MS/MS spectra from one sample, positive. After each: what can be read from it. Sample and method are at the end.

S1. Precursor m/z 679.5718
85.097 17
113.129 19
117.088 43
197.225 58 C14H29+
255.268 72 C17H35O+
256.273 15
313.311 100 C20H41O2+
314.314 19
371.353 15 C23H47O3+
679.568 32 precursor
Assignment: Likely formula C38H78O9 ([M+H]+, ion C38H79O9+). Confidence 0.77. Retention 6.8 min.
Ranked candidates for C38H78O9 [M+H]+: CCCCCCCCCCCCCCOCC(C)OCC(C)OCC(C)OCC(C)OCC(C)OCC(C)OCC(C)OCC(C)O (in silico): 0.13 | other: 0.87

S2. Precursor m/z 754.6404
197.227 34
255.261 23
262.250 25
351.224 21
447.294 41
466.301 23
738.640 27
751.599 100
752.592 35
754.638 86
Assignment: Ion formula probably C41H88NO10+. This ion alone may not settle the call. Much of the strong signal is not assigned to this ion. Retention 7.0 min.

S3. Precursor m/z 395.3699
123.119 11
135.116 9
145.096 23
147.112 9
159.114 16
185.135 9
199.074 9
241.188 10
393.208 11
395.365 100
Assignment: Ion formula probably C29H47+. This scan alone may not settle the call. Retention 6.7 min.

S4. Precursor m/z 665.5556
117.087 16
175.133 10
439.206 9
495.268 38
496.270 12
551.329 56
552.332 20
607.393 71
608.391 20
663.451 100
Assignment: Ion formula probably C37H77O9+. Much of the strong signal is not assigned to this ion. Retention 6.5 min.

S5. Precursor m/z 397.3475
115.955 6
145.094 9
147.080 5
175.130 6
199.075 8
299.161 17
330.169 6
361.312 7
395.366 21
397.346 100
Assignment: Composition C28H45O+; not identified further. This scan alone may not settle the call. Retention 6.8 min.

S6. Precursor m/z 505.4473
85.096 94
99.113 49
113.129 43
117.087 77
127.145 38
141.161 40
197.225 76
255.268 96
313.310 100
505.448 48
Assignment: Ion formula probably C29H61O6+. Much of the strong signal is not assigned to this ion. Retention 6.3 min.

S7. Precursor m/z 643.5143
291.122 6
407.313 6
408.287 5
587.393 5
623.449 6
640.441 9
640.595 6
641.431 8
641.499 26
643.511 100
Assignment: Ion formula probably C36H69N2O7+. What was isolated is the M+2 isotope of that ion. Retention 6.5 min.

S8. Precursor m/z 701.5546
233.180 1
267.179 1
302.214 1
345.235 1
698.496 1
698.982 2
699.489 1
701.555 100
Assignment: Ion formula probably C38H78NaO9+. This ion alone may not settle the call. Retention 6.8 min.

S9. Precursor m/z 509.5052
226.221 19
253.267 20
254.249 22 C16H32NO+
271.273 15 C16H35N2O+
272.280 12
281.286 19 C19H37O+
282.276 51 C18H36NO+
283.286 11
299.306 19 C18H39N2O+
509.503 100 precursor
Assignment: Likely formula C32H64N2O2 ([M+H]+, ion C32H65N2O2+). Class: Fatty Acyls. This scan alone may not settle the call. Confidence 0.87. Retention 7.0 min.
Ranked candidates for C32H64N2O2 [M+H]+: N-[2-(tetradecanoylamino)ethyl]hexadecanamide, CCCCCCCCCCCCCCCC(=O)NCCNC(=O)CCCCCCCCCCCCC: 0.41 | other: 0.59

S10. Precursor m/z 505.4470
85.097 84
99.112 44
113.129 50
117.087 81
127.145 39
141.161 32 C10H21+
197.226 92 C14H29+
255.268 100 C17H35O+
313.311 98 C20H41O2+ (loss of C9H20O4)
505.446 51 precursor
Assignment: Ion formula probably C29H61O6+. Confidence 0.55. Retention 6.3 min.
Ranked candidates for C29H60O6 [M+H]+: CCCCCCCCCCCCCCOCC(C)OCC(C)OCC(C)OCC(C)OCC(C)O (in silico): 0.14 | other: 0.86

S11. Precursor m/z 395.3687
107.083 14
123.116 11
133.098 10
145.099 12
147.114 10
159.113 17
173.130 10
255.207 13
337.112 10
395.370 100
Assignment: Ion formula probably C29H47+. This scan alone may not settle the call. Retention 6.7 min.

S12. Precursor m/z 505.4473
85.097 65
99.113 38
113.129 48
117.088 72
127.146 47
141.161 38 C10H21+
197.225 88 C14H29+
255.268 100 C17H35O+
313.311 96 C20H41O2+ (loss of C9H20O4)
505.447 66 precursor
Assignment: Ion formula probably C29H61O6+. Confidence 0.55. Retention 6.3 min.
Ranked candidates for C29H60O6 [M+H]+: CCCCCCCCCCCCCCOCC(C)OCC(C)OCC(C)OCC(C)OCC(C)O (in silico): 0.14 | other: 0.86

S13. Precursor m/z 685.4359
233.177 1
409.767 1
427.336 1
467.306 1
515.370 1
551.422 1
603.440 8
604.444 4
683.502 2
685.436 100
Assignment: Ion formula probably C42H63NaO4P+. This ion alone may not settle the call. Retention 6.4 min.

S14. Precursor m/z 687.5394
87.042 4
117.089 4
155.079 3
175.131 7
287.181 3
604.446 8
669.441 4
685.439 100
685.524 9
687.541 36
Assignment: Ion formula probably C37H76NaO9+. This ion alone may not settle the call. Retention 6.5 min.

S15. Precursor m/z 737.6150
85.096 24
117.088 35
127.145 24
141.162 19 C10H21+
197.226 41 C14H29+
255.268 75 C17H35O+
313.310 100 C20H41O2+
314.313 22
371.348 21 C23H47O3+
737.606 19 precursor
Assignment: Likely formula C41H84O10 ([M+H]+, ion C41H85O10+). Class: Organooxygen compounds. Confidence 0.76. Retention 7.0 min.
Ranked candidates for C41H84O10 [M+H]+: CCCCCCCCCCCCCCOCC(C)OCC(C)OCC(C)OCC(C)OCC(C)OCC(C)OCC(C)OCC(C)OCC(C)O (in silico): 0.13 | other: 0.87

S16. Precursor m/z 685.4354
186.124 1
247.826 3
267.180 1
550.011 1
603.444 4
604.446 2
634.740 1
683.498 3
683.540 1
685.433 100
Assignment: Ion formula probably C42H63NaO4P+. This ion alone may not settle the call. Retention 6.4 min.

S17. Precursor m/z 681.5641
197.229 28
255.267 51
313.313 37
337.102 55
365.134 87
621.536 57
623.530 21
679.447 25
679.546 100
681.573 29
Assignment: Neutral losses: C2H4O2 to 621.536. Retention 6.6 min.

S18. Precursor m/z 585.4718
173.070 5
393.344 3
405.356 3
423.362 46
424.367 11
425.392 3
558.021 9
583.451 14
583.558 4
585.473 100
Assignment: Composition C32H66NaO7+; not identified further. This ion alone may not settle the call. Retention 6.3 min.

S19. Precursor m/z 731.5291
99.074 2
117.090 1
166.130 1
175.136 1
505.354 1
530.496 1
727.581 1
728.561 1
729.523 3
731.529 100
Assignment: No annotation. Retention 6.2 min.

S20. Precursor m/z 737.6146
85.098 22
117.089 27 C6H13O2+
175.125 24
197.227 40 C14H29+
233.177 26
255.268 41 C17H35O+
256.273 24
313.312 100 C20H41O2+
314.314 38
737.604 51 precursor
Assignment: Likely formula C41H84O10 ([M+H]+, ion C41H85O10+). Class: Organooxygen compounds. Confidence 0.73. Retention 7.0 min.
Ranked candidates for C41H84O10 [M+H]+: CCCCCCCCCCCCCCOCC(C)OCC(C)OCC(C)OCC(C)OCC(C)OCC(C)OCC(C)OCC(C)OCC(C)O (in silico): 0.13 | other: 0.87

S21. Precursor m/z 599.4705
179.001 11
317.178 28
411.358 100 C29H47O+ (loss of C9H16O4)
412.366 35
507.419 19 C35H55O2+ (loss of C3H8O3)
508.427 22
509.408 11 C38H53+ (loss of H10O5)
510.386 12
581.416 11
597.470 74
Assignment: Ion formula probably C38H63O5+. This scan alone may not settle the call. Confidence 0.72. Retention 6.6 min.
Ranked candidates for C38H62O5 [M+H]+: CCC(CCC(C)C1CCC2C3C(=O)C=C4CC(OC(=O)CCCCCCCC(=O)O)CCC4(C)C3CCC12C)C(C)C (in silico): 0.10 | other: 0.90

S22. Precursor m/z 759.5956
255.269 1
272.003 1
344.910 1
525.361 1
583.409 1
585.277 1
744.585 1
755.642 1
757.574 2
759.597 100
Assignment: Ion formula probably C41H84NaO10+. This ion alone may not settle the call. Retention 7.0 min.

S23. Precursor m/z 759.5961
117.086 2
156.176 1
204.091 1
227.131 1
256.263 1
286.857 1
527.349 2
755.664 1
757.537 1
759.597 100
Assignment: Ion formula probably C41H84NaO10+. This ion alone may not settle the call. Retention 7.0 min.

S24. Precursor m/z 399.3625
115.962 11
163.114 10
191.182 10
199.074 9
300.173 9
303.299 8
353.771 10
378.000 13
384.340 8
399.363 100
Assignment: Ion formula probably C28H47O+. This scan alone may not settle the call. Retention 7.0 min.

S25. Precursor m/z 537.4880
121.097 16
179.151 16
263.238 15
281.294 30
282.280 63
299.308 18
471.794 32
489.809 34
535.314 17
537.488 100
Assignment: Ion formula probably C34H65O4+. This ion alone may not settle the call. Retention 6.9 min.

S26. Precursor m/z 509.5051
253.265 22 C16H33N2+
254.246 65 C16H32NO+
271.274 51 C16H35N2O+
282.278 71 C18H36NO+
283.288 25
299.304 36 C18H39N2O+
506.464 18
507.312 17
507.402 17
509.506 100 precursor
Assignment: Likely formula C32H64N2O2 ([M+H]+, ion C32H65N2O2+). Class: Fatty Acyls. This scan alone may not settle the call. Confidence 0.86. Retention 7.0 min.
Ranked candidates for C32H64N2O2 [M+H]+: N-[2-(tetradecanoylamino)ethyl]hexadecanamide, CCCCCCCCCCCCCCCC(=O)NCCNC(=O)CCCCCCCCCCCCC: 0.41 | other: 0.59

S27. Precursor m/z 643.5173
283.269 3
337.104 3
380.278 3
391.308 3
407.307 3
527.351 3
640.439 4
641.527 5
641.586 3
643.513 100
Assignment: Ion formula probably C36H69N2O7+. What was isolated is the M+2 isotope of that ion. Retention 6.5 min.

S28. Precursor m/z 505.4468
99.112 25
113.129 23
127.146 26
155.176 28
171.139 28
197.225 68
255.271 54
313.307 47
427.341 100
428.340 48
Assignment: Ion formula probably C29H61O6+. This scan alone may not settle the call. Much of the strong signal is not assigned to this ion. Retention 6.2 min.

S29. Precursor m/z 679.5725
85.095 24
117.088 52
127.145 29
141.159 20
197.226 42 C14H29+
255.269 72 C17H35O+
313.311 100 C20H41O2+
314.309 18
365.137 27
677.532 21
Assignment: Likely formula C38H78O9 ([M+H]+, ion C38H79O9+). Confidence 0.77. Retention 6.8 min.
Ranked candidates for C38H78O9 [M+H]+: CCCCCCCCCCCCCCOCC(C)OCC(C)OCC(C)OCC(C)OCC(C)OCC(C)OCC(C)OCC(C)O (in silico): 0.13 | other: 0.87

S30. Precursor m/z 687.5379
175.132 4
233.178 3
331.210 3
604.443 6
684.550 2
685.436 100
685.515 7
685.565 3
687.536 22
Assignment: Ion formula probably C37H76NaO9+. This ion alone may not settle the call. Retention 6.5 min.

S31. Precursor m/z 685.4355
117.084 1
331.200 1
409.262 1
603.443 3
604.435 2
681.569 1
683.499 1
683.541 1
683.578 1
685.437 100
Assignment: Composition C42H63NaO4P+; not identified further. This ion alone may not settle the call. Retention 6.4 min.

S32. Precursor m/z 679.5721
85.097 21
117.088 36
141.161 14
197.225 40 C14H29+
255.268 81 C17H35O+
256.272 18
313.310 100 C20H41O2+
314.313 20
371.351 17 C23H47O3+
679.566 23 precursor
Assignment: Likely formula C38H78O9 ([M+H]+, ion C38H79O9+). Confidence 0.77. Retention 6.8 min.
Ranked candidates for C38H78O9 [M+H]+: CCCCCCCCCCCCCCOCC(C)OCC(C)OCC(C)OCC(C)OCC(C)OCC(C)OCC(C)OCC(C)O (in silico): 0.13 | other: 0.87

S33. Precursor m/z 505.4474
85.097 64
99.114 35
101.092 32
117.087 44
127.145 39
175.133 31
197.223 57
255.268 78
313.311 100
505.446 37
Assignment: Ion formula probably C29H61O6+. Much of the strong signal is not assigned to this ion. Retention 6.2 min.

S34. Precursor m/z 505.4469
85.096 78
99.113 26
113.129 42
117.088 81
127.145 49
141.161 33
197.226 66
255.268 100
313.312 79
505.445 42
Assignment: Ion formula probably C29H61O6+. Much of the strong signal is not assigned to this ion. Retention 6.2 min.

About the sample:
Species: Homo sapiens
Instrument: maXis
Clinical group: healthy
Material: skin
Dataset: DrugMetabolism
Repository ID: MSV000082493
